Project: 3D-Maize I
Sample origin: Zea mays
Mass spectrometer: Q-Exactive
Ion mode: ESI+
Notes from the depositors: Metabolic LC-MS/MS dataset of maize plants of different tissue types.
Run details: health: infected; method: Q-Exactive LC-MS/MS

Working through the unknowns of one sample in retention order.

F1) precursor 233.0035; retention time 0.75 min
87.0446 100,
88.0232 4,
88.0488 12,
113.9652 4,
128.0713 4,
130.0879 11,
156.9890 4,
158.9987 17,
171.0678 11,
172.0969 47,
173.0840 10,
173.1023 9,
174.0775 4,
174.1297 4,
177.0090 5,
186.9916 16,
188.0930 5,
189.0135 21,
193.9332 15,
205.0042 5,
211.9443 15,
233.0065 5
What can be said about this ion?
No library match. Formula: undetermined. Precursor loses CO2 to 189.0135.

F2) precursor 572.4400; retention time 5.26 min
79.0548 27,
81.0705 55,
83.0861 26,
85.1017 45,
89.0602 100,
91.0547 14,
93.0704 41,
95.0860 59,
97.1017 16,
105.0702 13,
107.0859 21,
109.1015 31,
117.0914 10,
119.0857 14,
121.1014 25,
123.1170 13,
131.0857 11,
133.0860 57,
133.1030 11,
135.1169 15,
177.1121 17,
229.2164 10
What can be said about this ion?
Likely formula C28H58O10 ([M+NH4]+, ion C28H62NO10+). Class: Organooxygen compounds. A better scan would help confirm this. (p = 0.86).
Chance of each structure for C28H58O10 [M+NH4]+: CCCCCCCCCCOCCOCCOCCOCCOCCOCCOCCOCCOCCO 0.45; none of these 0.55

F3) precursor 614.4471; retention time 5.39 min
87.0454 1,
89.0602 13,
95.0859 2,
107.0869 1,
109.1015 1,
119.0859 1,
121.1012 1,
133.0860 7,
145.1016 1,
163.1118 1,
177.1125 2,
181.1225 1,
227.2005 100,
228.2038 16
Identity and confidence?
Tentatively CCCCCCCCCCCC(=O)OCCOCCOCCOCCOCCOCCOCCOCCOCCO or a related isomer (C30H60O11, [M+NH4]+). Class: Fatty Acyls. (p = 0.61).
Chance of each structure for C30H60O11 [M+NH4]+: CCCCCCCCCCCC(=O)OCCOCCOCCOCCOCCOCCOCCOCCOCCO 0.61; none of these 0.39

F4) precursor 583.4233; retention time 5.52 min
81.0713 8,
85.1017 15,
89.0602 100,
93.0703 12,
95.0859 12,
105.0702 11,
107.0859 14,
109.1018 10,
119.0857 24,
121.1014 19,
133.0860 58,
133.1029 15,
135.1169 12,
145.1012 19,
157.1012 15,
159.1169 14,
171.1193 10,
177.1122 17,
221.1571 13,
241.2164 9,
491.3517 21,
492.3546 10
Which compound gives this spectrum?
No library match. Formula: undetermined. Small ions: 145.1012 C11H13+, 121.1014 C9H13+, 119.0857 C9H11+, 89.0602 C4H9O2+, 85.1017 C6H13+.

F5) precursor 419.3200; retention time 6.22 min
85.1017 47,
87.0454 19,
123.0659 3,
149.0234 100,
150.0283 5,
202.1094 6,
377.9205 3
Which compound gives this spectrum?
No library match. Ranked ion formulas (unconfirmed): C23H47O4S+, score 0.08. Small ions: 85.1017 C6H13+.

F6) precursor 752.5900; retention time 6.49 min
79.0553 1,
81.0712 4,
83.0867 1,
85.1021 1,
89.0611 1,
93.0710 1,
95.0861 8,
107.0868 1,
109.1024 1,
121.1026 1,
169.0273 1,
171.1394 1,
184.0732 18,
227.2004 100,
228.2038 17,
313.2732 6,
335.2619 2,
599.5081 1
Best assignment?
Tentative composition C40H82NO11+. (p = 0.51).
Chance of each structure for C40H78O11 [M+NH4]+: CCCCCCCCCCCC(=O)OCCOCCOCCOCCOCCOCCOCCOCCOC(=O)CCCCCCCCCCC 0.16; none of these 0.84

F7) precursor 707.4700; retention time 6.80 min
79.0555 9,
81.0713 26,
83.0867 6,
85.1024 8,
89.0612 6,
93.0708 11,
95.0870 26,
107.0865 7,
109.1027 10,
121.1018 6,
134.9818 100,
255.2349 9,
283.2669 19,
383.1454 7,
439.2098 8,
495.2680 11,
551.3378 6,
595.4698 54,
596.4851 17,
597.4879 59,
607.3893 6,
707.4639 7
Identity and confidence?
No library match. Formula: undetermined. Small ions: 121.1018 C9H13+, 107.0865 C8H11+, 93.0708 C7H9+.

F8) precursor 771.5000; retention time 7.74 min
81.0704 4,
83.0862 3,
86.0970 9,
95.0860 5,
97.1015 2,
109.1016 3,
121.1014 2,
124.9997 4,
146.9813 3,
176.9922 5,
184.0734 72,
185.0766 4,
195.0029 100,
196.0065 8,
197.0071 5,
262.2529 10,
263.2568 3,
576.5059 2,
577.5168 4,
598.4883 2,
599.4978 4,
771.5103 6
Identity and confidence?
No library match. Formula: undetermined. Small ions: 95.0860 C7H11+, 86.0970 C5H12N+.

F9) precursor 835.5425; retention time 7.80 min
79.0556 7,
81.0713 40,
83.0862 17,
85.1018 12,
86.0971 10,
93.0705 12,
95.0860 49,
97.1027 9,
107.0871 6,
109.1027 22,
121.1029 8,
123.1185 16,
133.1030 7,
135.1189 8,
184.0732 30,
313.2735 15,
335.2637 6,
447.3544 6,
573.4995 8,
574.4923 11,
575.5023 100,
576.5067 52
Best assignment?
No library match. Formula: undetermined. Small ions: 95.0860 C7H11+, 93.0705 C7H9+, 86.0971 C5H12N+, 85.1018 C6H13+, 83.0862 C6H11+.
